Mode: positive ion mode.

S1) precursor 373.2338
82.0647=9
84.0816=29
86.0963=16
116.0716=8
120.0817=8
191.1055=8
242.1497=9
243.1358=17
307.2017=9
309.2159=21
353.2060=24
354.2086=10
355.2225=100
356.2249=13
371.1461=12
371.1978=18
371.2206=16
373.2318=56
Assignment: Neutral losses: H2O to 355.2225. Fragments with one fitting formula: 86.0963 C5H12N+, 82.0647 C5H8N+. Often a marker: 86.0963 (leucine or isoleucine immonium); isomers are possible. Formula candidates: C18H33N2O6+ (score 0.49, explains 38%). tR 2.3 min.

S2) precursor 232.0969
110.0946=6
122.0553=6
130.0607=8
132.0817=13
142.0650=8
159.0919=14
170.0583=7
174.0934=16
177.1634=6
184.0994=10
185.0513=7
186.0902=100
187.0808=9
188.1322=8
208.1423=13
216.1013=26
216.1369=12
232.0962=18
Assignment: Tentative composition C13H14NO3+. This spectrum alone may not be enough to confirm it. tR 2.4 min.

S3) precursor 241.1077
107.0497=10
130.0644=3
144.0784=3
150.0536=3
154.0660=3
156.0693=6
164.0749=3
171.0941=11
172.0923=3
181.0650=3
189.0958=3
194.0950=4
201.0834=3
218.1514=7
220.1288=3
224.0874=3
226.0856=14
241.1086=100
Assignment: [M+H]+ of C13H12N4O; best candidate, uncertain: CN1C(=N)N=C(Cc2c[nH]c3ccccc23)C1=O. tR 2.4 min.

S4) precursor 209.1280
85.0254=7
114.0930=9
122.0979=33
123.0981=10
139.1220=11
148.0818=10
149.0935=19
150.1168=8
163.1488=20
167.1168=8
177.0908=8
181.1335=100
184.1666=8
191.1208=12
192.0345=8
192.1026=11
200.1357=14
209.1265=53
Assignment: Neutral losses: NH3 to 192.1026, CO to 181.1335. tR 2.4 min.

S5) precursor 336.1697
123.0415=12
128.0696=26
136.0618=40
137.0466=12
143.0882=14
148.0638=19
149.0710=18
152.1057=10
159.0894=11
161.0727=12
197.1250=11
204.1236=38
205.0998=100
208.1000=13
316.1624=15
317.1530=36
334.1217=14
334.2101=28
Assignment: Fragments with one fitting formula: 136.0618 C5H6N5+. Often a marker: 136.0618 (protonated adenine); isomers are possible. Formula candidates: C12H26N5O4S+ (score 0.14, explains 65%). tR 2.4 min.

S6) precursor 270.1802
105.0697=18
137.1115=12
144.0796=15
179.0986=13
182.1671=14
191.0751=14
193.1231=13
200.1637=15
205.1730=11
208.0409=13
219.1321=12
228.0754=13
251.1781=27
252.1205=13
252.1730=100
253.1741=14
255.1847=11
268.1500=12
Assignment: Fragments with one fitting formula: 105.0697 C8H9+. tR 2.5 min.

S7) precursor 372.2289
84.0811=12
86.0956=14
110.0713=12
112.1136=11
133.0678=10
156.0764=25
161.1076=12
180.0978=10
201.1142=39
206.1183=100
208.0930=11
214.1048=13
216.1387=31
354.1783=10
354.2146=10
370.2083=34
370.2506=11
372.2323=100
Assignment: Fragments with one fitting formula: 161.1076 C10H13N2+, 156.0764 C6H10N3O2+, 110.0713 C5H8N3+, 84.0811 C5H10N+. tR 2.5 min.

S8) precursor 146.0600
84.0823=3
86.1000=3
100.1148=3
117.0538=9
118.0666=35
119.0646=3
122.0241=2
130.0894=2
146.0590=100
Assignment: The ion is C9H8NO+. This scan alone may not settle the call. tR 2.5 min.

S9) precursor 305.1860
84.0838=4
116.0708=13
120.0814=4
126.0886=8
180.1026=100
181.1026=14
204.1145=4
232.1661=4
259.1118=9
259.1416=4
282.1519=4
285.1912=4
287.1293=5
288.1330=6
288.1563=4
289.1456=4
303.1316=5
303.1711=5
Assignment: Likely formula C17H24N2O3 ([M+H]+, ion C17H25N2O3+). (p = 0.89). tR 2.6 min.
Annotated peaks: m/z 116.0708 C5H10NO2+ (C12H15NO lost); m/z 120.0814 C8H10N+ (C9H15NO3 lost); m/z 180.1026 C10H14NO2+ (C7H11NO lost)

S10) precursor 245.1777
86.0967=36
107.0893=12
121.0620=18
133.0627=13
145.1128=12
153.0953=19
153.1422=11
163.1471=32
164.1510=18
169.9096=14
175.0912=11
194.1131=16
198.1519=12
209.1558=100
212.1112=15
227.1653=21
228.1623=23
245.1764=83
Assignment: Neutral losses: 2 H2O to 209.1558. Fragments with one fitting formula: 86.0967 C5H12N+. Often a marker: 86.0967 (leucine or isoleucine immonium); isomers are possible. tR 2.6 min.

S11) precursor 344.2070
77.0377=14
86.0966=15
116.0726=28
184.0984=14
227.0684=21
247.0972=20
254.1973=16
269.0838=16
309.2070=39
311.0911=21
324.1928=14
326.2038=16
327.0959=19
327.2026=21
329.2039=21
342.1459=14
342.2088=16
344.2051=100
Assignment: Fragments with one fitting formula: 86.0966 C5H12N+. Often a marker: 86.0966 (leucine or isoleucine immonium); isomers are possible. tR 2.6 min.

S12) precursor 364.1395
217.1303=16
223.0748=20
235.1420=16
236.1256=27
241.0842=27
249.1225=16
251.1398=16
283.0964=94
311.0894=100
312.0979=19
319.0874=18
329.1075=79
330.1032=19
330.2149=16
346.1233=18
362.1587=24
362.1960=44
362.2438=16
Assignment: Tentative composition C18H22NO7+. Another ion of the same compound would help confirm this. tR 2.7 min.

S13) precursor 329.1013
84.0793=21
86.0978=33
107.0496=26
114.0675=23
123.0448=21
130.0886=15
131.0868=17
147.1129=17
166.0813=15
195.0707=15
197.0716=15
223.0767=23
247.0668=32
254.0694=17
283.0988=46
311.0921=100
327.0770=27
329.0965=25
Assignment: Neutral losses: H2O to 311.0921, C2H5NO2 to 254.0694. Fragments with one fitting formula: 147.1129 C6H15N2O2+, 107.0496 C7H7O+. tR 2.7 min.

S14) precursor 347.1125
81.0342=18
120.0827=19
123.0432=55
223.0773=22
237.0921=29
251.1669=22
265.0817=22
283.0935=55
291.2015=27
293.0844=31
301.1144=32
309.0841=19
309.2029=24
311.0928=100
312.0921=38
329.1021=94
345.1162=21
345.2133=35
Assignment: Neutral losses: H2O to 329.1021, 2 H2O to 311.0928. tR 2.7 min.

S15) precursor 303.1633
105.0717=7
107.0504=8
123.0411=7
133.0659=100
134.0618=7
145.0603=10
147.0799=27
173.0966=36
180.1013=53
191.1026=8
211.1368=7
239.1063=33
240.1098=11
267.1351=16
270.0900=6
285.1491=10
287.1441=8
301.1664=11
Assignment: Not annotated. tR 2.7 min.

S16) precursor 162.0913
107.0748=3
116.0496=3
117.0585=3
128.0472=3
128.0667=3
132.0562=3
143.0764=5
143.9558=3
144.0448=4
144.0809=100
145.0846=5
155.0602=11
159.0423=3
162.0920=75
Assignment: Tentative composition C10H12NO+. Another ion of the same compound would help confirm this. (p = 0.66). tR 2.7 min.
Annotated peaks: m/z 144.0809 C10H10N+ (H2O lost); m/z 162.0920 C10H12NO+ (precursor)

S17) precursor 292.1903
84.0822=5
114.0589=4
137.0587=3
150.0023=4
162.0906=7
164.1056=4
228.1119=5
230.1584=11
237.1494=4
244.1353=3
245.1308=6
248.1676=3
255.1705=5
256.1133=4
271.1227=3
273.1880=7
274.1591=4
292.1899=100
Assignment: Tentative composition C17H26NO3+. tR 2.8 min.

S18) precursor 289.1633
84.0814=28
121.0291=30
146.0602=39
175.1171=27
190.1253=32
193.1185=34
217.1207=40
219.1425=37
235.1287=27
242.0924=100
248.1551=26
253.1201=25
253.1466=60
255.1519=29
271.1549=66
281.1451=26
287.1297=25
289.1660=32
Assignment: Fragments with one fitting formula: 84.0814 C5H10N+. Often a marker: 84.0814 (lysine or pipecolate immonium); isomers are possible. tR 2.8 min.

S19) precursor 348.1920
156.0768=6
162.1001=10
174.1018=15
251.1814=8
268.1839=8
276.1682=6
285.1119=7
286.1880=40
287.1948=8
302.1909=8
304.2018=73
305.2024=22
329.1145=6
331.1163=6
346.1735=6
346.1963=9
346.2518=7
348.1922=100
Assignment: Neutral losses: CO2 to 304.2018. Fragments with one fitting formula: 156.0768 C6H10N3O2+. tR 2.9 min.

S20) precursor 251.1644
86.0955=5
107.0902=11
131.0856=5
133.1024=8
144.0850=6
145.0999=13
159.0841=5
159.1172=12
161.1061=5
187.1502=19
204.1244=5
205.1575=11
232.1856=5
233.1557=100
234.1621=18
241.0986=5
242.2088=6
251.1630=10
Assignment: The ion is C15H23O3+. tR 2.9 min.

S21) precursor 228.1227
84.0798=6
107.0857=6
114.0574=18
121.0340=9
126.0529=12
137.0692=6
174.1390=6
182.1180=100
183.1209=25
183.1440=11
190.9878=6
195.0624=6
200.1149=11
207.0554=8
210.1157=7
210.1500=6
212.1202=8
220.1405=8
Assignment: Likely formula C11H17NO4 ([M+H]+, ion C11H18NO4+). Class: Carboxylic acids and derivatives. (p = 0.74). tR 2.9 min.
Annotated peaks: m/z 107.0857 C8H11+ (C3H7NO4 lost); m/z 182.1180 C10H16NO2+ (CH2O2 lost)

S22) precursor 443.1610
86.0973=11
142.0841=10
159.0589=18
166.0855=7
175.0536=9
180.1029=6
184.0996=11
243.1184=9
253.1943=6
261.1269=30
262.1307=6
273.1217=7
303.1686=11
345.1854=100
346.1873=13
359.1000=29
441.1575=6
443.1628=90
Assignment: Likely formula C16H31N2O8PS ([M+H]+, ion C16H32N2O8PS+). (p = 0.88). tR 2.9 min.
Annotated peaks: m/z 86.0973 C5H12N+; m/z 159.0589 C6H11N2OS+; m/z 166.0855 C9H12NO2+; m/z 180.1029 C10H14NO2+; m/z 184.0996 C12H12N2+•; m/z 261.1269 C11H21N2O3S+ (C5H11O5P lost); m/z 273.1217 C8H22N2O6P+ (C8H10O2S lost); m/z 303.1686 C10H28N2O6P+ (C6H4O2S lost); m/z 345.1854 C16H29N2O4S+ (H3PO4 lost); m/z 443.1628 C16H32N2O8PS+ (precursor)
Possible structures for C16H31N2O8PS [M+H]+ (probability): CCCCC(=O)SCCNC(=O)CCNC(=O)C(O)C(C)(C)COP(=O)(O)O (in silico): 13%; CC(C)CC(=O)SCCNC(=O)CCNC(=O)C(O)C(C)(C)COP(=O)(O)O (in silico): 6%; other: 81%

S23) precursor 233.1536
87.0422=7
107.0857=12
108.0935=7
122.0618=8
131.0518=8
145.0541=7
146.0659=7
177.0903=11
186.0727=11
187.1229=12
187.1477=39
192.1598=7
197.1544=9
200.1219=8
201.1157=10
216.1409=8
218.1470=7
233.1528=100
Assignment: The ion is C15H21O2+. tR 2.9 min.

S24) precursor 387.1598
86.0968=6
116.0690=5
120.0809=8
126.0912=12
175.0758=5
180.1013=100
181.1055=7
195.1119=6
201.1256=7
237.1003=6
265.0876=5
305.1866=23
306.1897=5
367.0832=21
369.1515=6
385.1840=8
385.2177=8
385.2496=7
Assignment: Fragments with one fitting formula: 126.0912 C7H12NO+, 120.0809 C8H10N+, 86.0968 C5H12N+. tR 2.9 min.

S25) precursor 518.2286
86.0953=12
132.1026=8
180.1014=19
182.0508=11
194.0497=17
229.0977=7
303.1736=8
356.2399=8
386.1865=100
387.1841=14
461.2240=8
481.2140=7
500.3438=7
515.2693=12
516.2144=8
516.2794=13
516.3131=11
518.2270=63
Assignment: Tentative composition C29H32N3O6+. (p = 0.82). tR 2.9 min.
Annotated peaks: m/z 132.1026 C6H14NO2+; m/z 180.1014 C10H14NO2+; m/z 229.0977 C13H13N2O2+; m/z 303.1736 C22H23O+; m/z 386.1865 C24H24N3O2+ (C5H8O4 lost); m/z 387.1841 C25H25NO3+•; m/z 518.2270 C29H32N3O6+ (precursor)

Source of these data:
Source: Mus musculus
Instrument: Bruker impact HD (Q-TOF)
Time: embryonic day 17.5
Material: cecum
Title: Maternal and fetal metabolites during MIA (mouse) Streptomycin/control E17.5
